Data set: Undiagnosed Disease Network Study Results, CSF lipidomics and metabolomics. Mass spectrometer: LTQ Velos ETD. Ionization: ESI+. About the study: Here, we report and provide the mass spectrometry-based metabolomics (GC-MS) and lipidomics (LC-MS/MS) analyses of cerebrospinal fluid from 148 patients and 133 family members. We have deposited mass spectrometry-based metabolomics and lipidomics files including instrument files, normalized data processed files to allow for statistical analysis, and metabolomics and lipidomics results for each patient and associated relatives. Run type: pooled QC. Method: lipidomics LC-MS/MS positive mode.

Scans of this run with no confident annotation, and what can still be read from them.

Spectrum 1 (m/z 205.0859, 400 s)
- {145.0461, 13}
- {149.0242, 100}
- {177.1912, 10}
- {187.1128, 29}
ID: Composition C12H13O3+; not identified further. A better scan would help confirm this. Confidence 0.90.
Peaks: 149.0242 C8H5O3+ (loss of C4H8)

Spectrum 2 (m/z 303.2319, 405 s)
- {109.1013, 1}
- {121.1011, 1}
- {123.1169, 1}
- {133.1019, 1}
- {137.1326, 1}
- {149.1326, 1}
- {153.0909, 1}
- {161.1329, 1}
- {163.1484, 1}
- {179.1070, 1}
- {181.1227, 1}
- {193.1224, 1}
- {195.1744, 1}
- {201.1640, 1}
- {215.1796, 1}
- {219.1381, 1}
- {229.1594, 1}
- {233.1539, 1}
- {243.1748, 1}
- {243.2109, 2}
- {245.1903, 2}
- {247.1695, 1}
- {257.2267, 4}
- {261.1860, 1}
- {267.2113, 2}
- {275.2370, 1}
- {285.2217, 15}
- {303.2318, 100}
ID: C20H31O2+; most likely C20H30O2 as [M+H]+. No structure assigned. A better scan would help confirm this. Confidence 0.82.
Possible structures for C20H30O2 [M+H]+ (probability): 6% Norethandrolone, CCC1(O)CCC2C3CCC4=CC(=O)CCC4C3CCC21C; 5% Oxendolone, CCC1CC2C3CCC4=CC(=O)CCC4C3CCC2(C)C1O; 89% not listed
Peaks: 109.1013 C8H13+ (loss of C12H18O2); 121.1011 C9H13+ (loss of C11H18O2); 123.1169 C9H15+ (loss of C11H16O2); 133.1019 C10H13+ (loss of C10H18O2); 137.1326 C10H17+ (loss of C10H14O2); 149.1326 C11H17+ (loss of C9H14O2); 153.0909 C9H13O2+ (loss of C11H18); 161.1329 C12H17+ (loss of C8H14O2); 163.1484 C12H19+ (loss of C8H12O2); 179.1070 C11H15O2+ (loss of C9H16); 181.1227 C11H17O2+ (loss of C9H14); 193.1224 C12H17O2+ (loss of C8H14); 195.1744 C13H23O+ (loss of C7H8O); 201.1640 C15H21+ (loss of C5H10O2); 215.1796 C16H23+ (loss of C4H8O2); 219.1381 C14H19O2+ (loss of C6H12); 229.1594 C16H21O+ (loss of C4H10O); 233.1539 C15H21O2+ (loss of C5H10); 243.1748 C17H23O+ (loss of C3H8O); 243.2109 C18H27+ (loss of C2H4O2); 245.1903 C17H25O+ (loss of C3H6O); 247.1695 C16H23O2+ (loss of C4H8); 257.2267 C19H29+ (loss of CH2O2); 261.1860 C17H25O2+ (loss of C3H6); 267.2113 C20H27+ (loss of 2 H2O); 275.2370 C19H31O+ (loss of CO); 285.2217 C20H29O+ (loss of H2O); 303.2318 C20H31O2+ precursor

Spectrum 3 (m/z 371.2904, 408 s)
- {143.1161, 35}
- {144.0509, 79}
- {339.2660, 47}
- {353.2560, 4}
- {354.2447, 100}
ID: Composition C20H39N2O4+; not identified further. A better scan would help confirm this. Some main peaks are unassigned, so the spectrum may be mixed.

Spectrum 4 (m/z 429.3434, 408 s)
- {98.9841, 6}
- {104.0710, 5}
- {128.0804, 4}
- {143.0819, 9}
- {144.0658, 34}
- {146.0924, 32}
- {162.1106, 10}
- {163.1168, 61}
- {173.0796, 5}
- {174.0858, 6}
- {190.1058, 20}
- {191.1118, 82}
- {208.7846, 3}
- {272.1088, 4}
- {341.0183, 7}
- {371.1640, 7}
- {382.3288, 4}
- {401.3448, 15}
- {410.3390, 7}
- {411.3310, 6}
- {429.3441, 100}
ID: Small ions: 146.0924 C5H12N3O2+, 144.0658 C6H10NO3+, 143.0819 C6H11N2O2+, 104.0710 C4H10NO2+. No formula scored well. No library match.

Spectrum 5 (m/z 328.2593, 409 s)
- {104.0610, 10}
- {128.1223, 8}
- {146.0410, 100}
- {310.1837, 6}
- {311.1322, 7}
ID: Best ion formula, uncertain: C17H34N3O3+. A better scan would help confirm this.

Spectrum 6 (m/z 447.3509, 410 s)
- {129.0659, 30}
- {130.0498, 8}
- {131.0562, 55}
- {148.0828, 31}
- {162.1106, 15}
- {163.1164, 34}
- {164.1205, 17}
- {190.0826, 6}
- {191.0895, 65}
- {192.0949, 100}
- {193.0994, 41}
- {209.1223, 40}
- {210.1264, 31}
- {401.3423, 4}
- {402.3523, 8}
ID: Small ions: 130.0498 C5H8NO3+, 129.0659 C5H9N2O2+. No formula scored well. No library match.

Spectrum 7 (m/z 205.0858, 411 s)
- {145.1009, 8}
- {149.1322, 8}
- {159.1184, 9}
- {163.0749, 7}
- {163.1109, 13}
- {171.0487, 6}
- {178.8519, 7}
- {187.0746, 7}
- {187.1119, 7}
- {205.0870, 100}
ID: Best ion formula, uncertain: C12H13O3+. A better scan would help confirm this.

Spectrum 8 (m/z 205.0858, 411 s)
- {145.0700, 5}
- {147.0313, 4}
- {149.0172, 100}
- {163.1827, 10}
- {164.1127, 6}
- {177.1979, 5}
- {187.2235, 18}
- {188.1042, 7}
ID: Best ion formula, uncertain: C12H13O3+. A better scan would help confirm this. Some main peaks are unassigned, so the spectrum may be mixed.

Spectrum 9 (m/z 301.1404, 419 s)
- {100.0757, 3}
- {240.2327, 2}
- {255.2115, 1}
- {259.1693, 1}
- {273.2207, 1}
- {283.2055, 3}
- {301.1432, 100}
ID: Composition C16H22NaO4+; not identified further. This ion alone may not settle the call.

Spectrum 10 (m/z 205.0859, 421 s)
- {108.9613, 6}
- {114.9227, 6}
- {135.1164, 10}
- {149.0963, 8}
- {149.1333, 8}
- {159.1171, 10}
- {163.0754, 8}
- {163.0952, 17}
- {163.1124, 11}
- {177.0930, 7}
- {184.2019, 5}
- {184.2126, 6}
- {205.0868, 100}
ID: Best ion formula, uncertain: C12H13O3+. A better scan would help confirm this.

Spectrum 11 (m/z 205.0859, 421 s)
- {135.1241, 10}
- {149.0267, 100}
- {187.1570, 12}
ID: Best ion formula, uncertain: C12H13O3+. A better scan would help confirm this. Some main peaks are unassigned, so the spectrum may be mixed.

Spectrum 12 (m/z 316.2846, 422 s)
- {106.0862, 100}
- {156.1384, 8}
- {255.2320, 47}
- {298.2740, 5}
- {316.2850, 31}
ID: [M+H]+ of C18H37NO3; probably N,N-bis(2-hydroxyethyl)tetradecanamide, CCCCCCCCCCCCCC(=O)N(CCO)CCO or a near isomer. Likely class: Fatty Acyls. Confidence 0.73.
Possible structures for C18H37NO3 [M+H]+ (probability): 73% N,N-bis(2-hydroxyethyl)tetradecanamide, CCCCCCCCCCCCCC(=O)N(CCO)CCO; 27% not listed
Peaks: 106.0862 C4H12NO2+; 156.1384 C9H18NO+ (loss of C9H20O2); 255.2320 C16H31O2+ (loss of C2H7NO); 298.2740 C18H36NO2+ (loss of H2O); 316.2850 C18H38NO3+ precursor

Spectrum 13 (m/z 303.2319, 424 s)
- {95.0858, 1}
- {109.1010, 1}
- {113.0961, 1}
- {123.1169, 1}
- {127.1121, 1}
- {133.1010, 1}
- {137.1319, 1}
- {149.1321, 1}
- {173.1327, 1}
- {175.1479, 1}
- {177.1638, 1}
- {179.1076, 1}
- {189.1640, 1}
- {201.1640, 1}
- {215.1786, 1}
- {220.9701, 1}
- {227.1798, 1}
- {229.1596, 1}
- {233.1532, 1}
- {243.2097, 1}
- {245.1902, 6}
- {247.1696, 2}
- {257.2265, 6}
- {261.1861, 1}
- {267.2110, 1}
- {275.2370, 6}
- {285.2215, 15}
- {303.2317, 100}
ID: Composition C20H31O2+; not identified further. A better scan would help confirm this. Confidence 0.95.
Peaks: 95.0858 C7H11+; 109.1010 C8H13+ (loss of C12H18O2); 113.0961 C7H13O+ (loss of C13H18O); 123.1169 C9H15+ (loss of C11H16O2); 127.1121 C8H15O+ (loss of C12H16O); 133.1010 C10H13+ (loss of C10H18O2); 137.1319 C10H17+ (loss of C10H14O2); 149.1321 C11H17+ (loss of C9H14O2); 173.1327 C13H17+ (loss of C7H14O2); 175.1479 C13H19+ (loss of C7H12O2); 177.1638 C13H21+ (loss of C7H10O2); 179.1076 C11H15O2+ (loss of C9H16); 189.1640 C14H21+ (loss of C6H10O2); 201.1640 C15H21+ (loss of C5H10O2); 215.1786 C16H23+ (loss of C4H8O2); 227.1798 C17H23+ (loss of C3H8O2); 229.1596 C16H21O+ (loss of C4H10O); 233.1532 C15H21O2+ (loss of C5H10); 245.1902 C17H25O+ (loss of C3H6O); 247.1696 C16H23O2+ (loss of C4H8); 257.2265 C19H29+ (loss of CH2O2); 261.1861 C17H25O2+ (loss of C3H6); 267.2110 C20H27+ (loss of 2 H2O); 275.2370 C19H31O+ (loss of CO); 285.2215 C20H29O+ (loss of H2O); 303.2317 C20H31O2+ precursor

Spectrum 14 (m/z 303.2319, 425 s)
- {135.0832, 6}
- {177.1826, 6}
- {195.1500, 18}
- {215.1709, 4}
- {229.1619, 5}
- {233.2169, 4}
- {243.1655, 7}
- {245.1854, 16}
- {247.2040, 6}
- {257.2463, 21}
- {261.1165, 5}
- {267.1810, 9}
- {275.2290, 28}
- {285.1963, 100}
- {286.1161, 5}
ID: Composition C20H31O2+; not identified further. A better scan would help confirm this. Some main peaks are unassigned, so the spectrum may be mixed.

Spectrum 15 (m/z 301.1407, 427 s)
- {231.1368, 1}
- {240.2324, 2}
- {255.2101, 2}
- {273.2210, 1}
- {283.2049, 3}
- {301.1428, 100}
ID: Composition C16H22NaO4+; not identified further. This ion alone may not settle the call.

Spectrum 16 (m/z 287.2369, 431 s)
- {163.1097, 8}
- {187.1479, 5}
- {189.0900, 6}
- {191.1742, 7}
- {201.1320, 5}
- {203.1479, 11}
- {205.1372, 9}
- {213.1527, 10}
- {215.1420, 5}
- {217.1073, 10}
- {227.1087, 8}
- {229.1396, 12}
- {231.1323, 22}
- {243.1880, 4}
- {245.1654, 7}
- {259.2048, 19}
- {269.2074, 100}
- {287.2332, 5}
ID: Best ion formula, uncertain: C20H31O+. Some main peaks are unassigned, so the spectrum may be mixed.

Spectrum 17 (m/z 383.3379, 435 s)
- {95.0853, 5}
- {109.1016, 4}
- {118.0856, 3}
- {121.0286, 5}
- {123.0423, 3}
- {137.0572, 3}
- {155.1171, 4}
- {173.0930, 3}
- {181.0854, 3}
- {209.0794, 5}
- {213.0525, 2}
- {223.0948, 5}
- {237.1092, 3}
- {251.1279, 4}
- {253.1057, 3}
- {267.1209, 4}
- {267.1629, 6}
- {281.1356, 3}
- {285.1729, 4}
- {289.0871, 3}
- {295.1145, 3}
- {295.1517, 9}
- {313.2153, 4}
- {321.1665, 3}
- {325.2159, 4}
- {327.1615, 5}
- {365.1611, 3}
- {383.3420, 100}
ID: Small ions: 109.1016 C8H13+, 95.0853 C7H11+. No formula scored well. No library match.

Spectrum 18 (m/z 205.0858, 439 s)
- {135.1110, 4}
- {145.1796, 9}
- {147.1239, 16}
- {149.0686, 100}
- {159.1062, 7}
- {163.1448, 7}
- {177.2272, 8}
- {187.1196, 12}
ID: Best ion formula, uncertain: C12H13O3+. A better scan would help confirm this. Some main peaks are unassigned, so the spectrum may be mixed.

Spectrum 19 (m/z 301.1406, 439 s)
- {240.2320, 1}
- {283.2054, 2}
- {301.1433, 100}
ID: Composition C16H22NaO4+; not identified further. This ion alone may not settle the call.
